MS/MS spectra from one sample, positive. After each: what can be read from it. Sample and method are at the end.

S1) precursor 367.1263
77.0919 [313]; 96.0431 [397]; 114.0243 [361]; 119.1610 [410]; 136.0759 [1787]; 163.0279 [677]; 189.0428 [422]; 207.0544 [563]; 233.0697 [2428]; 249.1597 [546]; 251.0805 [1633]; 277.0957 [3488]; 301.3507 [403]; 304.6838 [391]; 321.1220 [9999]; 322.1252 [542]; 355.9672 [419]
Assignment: Mass differences fit CH2O2 to 321.1220. Fragments with one fitting formula: 136.0759 C8H10NO+. Retention time: 1.6 min.

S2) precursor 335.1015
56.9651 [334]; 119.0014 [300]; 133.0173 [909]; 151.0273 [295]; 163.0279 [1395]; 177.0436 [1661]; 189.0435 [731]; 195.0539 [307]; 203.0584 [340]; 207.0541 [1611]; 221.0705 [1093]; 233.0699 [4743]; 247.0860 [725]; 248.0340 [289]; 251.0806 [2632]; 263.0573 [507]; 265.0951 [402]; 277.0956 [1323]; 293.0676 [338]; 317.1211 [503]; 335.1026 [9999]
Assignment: Likely metal adduct ion. Retention time: 1.7 min.

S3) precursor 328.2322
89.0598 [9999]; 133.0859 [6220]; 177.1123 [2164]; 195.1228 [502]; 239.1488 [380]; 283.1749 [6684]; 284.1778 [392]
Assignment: [M+NH4]+ of C14H30O7; best candidate, uncertain: CCOCCOCCOCCOCCOCCOCCO. Retention time: 1.6 min.
Annotated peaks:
89.0598 = C4H9O2+
195.1228 = C8H19O5+
283.1749 = C12H27O7+
Structure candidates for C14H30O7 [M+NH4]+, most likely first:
63% CCOCCOCCOCCOCCOCCOCCO
37% not listed

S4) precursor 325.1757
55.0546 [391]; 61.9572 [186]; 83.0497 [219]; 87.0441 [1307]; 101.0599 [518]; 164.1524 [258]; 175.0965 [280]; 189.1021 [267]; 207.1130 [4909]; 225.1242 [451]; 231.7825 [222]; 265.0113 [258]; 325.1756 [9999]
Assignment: Candidate ion formulas, none certain: C16H25N2O5+, score 0.81. Top candidate: [M+H]+ of C16H24N2O5. Assuming C16H25N2O5+: fragments: 225.1242 C11H17N2O3+, 207.1130 C11H15N2O2+, 189.1021 C11H13N2O+, 175.0965 C8H15O4+, 101.0599 C5H9O2+, 87.0441 C4H7O2+, 83.0497 C5H7O+, 55.0546 C4H7+. Retention time: 1.9 min.

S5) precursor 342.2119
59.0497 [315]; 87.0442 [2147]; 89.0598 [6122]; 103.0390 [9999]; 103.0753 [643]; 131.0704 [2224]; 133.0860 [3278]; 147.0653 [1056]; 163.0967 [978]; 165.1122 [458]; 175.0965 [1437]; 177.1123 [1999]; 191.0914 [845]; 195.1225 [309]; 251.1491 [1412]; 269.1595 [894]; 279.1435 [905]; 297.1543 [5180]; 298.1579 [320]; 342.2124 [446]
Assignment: Tentatively CCOC(=O)COCCOCCOCCOCCOCCO or a related isomer (C14H28O8, [M+NH4]+). Retention time: 1.8 min.
Annotated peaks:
87.0442 = C4H7O2+
89.0598 = C4H9O2+
103.0390 = C4H7O3+
103.0753 = C5H11O2+
131.0704 = C6H11O3+
147.0653 = C6H11O4+
163.0967 = C7H15O4+
165.1122 = C7H17O4+
175.0965 = C8H15O4+
251.1491 = C11H23O6+
269.1595 = C11H25O7+
279.1435 = C12H23O7+
297.1543 = C12H25O8+
342.2124 = precursor
Structure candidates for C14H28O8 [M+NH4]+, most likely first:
42% CCOC(=O)COCCOCCOCCOCCOCCO
58% not listed

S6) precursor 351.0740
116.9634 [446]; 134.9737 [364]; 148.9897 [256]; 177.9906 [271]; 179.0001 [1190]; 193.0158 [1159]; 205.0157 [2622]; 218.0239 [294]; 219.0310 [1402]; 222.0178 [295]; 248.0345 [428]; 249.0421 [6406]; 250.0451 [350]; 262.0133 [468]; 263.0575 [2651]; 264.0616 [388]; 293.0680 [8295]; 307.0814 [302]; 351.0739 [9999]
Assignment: Reads as iron adduct ion (FeC12H23O8+). Retention time: 1.8 min.

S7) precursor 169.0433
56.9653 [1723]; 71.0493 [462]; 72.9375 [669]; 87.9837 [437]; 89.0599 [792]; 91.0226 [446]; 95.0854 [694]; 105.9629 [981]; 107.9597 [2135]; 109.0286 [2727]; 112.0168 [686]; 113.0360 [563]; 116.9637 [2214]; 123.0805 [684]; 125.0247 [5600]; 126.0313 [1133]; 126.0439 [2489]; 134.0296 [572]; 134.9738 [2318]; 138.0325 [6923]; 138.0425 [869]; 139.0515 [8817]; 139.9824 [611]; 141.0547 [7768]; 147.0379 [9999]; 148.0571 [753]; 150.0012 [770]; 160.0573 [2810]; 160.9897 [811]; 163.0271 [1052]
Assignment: Not annotated. Retention time: 1.6 min.

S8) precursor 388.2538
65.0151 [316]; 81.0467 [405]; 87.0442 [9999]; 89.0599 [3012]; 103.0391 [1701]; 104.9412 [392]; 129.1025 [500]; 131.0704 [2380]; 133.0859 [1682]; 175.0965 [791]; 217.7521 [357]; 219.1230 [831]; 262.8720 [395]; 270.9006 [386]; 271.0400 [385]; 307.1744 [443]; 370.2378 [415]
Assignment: [M+NH4]+ of C16H34O9; best candidate, uncertain: Octaethylene glycol, OCCOCCOCCOCCOCCOCCOCCOCCO. Retention time: 1.9 min.
Annotated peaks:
87.0442 = C4H7O2+
89.0599 = C4H9O2+
103.0391 = C4H7O3+
131.0704 = C6H11O3+
175.0965 = C8H15O4+
307.1744 = C14H27O7+
Structure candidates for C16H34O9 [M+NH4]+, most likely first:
63% Octaethylene glycol, OCCOCCOCCOCCOCCOCCOCCOCCO
37% not listed

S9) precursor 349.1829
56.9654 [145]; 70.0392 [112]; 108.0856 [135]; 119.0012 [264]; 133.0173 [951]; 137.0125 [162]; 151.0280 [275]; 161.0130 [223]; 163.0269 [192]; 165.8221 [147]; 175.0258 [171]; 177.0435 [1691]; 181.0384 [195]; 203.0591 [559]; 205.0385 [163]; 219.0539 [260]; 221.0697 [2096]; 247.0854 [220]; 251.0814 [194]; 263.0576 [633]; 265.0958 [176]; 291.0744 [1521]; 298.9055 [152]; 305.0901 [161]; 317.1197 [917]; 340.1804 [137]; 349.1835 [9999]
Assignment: Composition C14H30NaO8+; not identified further. Another ion of the same compound would help confirm this. Retention time: 1.9 min.

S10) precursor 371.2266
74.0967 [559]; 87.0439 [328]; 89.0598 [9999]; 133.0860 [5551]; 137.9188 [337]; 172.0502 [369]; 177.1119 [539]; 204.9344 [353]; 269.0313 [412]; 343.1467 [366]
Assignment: [M+H]+ of C16H34O9; best candidate, uncertain: Octaethylene glycol, OCCOCCOCCOCCOCCOCCOCCOCCO. Retention time: 1.9 min.
Annotated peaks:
89.0598 = C4H9O2+
Structure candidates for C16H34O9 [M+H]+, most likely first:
64% Octaethylene glycol, OCCOCCOCCOCCOCCOCCOCCOCCO
36% not listed

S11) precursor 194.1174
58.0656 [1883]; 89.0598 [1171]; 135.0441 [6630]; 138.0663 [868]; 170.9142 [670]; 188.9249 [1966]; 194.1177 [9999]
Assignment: Ion C11H16NO2+, likely [M]+ of C11H16NO2; structure open. Retention time: 1.9 min.
Annotated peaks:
58.0656 = C3H8N+
135.0441 = C8H7O2+
194.1177 = precursor
Structure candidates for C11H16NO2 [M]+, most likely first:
50% (4-carboxyphenyl)methyl-trimethylazanium, C[N+](C)(C)Cc1ccc(C(=O)O)cc1
3% (3-carboxyphenyl)methyl-trimethylazanium, C[N+](C)(C)Cc1cccc(C(=O)O)c1
47% not listed

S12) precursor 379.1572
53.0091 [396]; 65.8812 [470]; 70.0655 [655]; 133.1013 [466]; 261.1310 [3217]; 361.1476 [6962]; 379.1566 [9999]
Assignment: Composition C14H28NaO10+; not identified further. A better scan would help confirm this. Retention time: 1.9 min.
Annotated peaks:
261.1310 = C10H22NaO6+
361.1476 = C14H26NaO9+
379.1566 = precursor

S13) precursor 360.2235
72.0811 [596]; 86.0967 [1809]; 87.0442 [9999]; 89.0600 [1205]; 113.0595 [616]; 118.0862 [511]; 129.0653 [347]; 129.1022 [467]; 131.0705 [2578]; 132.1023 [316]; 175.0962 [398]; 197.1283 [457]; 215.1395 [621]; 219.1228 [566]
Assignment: Fragments with one fitting formula: 131.0705 C6H11O3+, 118.0862 C5H12NO2+, 113.0595 C6H9O2+, 89.0600 C4H9O2+, 87.0442 C4H7O2+, 86.0967 C5H12N+, 72.0811 C4H10N+. Retention time: 1.9 min.

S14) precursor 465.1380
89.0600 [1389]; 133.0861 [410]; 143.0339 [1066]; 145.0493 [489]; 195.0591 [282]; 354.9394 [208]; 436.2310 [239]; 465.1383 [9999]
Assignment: Candidate ion formulas, none certain: C22H25O11+, score 0.82. Assuming C22H25O11+: fragment formulas: 145.0493 C6H9O4+, 143.0339 C6H7O4+, 89.0600 C4H9O2+. Retention time: 1.8 min.

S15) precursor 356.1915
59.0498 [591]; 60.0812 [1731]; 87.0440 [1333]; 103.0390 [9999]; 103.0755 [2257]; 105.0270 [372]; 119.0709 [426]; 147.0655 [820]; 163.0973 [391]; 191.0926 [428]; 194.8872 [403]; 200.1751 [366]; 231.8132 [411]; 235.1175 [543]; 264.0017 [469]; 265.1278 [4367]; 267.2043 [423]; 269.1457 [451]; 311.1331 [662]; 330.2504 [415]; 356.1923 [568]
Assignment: [M+NH4]+ of C14H26O9; best candidate, uncertain: CCOC(=O)COCCOCCOCCOCCOCC(=O)O. Retention time: 1.8 min.
Annotated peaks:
59.0498 = C3H7O+
87.0440 = C4H7O2+
103.0390 = C4H7O3+
103.0755 = C5H11O2+
119.0709 = C5H11O3+
147.0655 = C6H11O4+
235.1175 = C10H19O6+
265.1278 = C11H21O7+
311.1331 = C12H23O9+
356.1923 = precursor
Structure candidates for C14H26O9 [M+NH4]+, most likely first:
68% CCOC(=O)COCCOCCOCCOCCOCC(=O)O
32% not listed

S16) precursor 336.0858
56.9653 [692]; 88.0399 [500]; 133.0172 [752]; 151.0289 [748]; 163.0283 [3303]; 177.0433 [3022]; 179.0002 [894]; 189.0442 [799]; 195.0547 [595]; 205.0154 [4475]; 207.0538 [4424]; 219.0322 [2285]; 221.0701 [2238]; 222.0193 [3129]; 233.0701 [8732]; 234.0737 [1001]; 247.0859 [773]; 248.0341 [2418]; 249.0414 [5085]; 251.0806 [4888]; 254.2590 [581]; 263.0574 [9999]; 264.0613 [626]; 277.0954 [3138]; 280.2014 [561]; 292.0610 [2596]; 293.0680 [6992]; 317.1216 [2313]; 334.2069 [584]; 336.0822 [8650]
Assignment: Likely metal adduct ion. Retention time: 1.7 min.

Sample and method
Organism: Homo sapiens
Acquired on: Q Exactive
Preparation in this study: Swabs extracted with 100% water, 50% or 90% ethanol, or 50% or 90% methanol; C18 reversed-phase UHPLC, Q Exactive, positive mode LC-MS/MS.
Run details: material: feces; swab type: S1; method: C18 RP-UHPLC Q Exactive positive; extract: 50% ethanol
Project: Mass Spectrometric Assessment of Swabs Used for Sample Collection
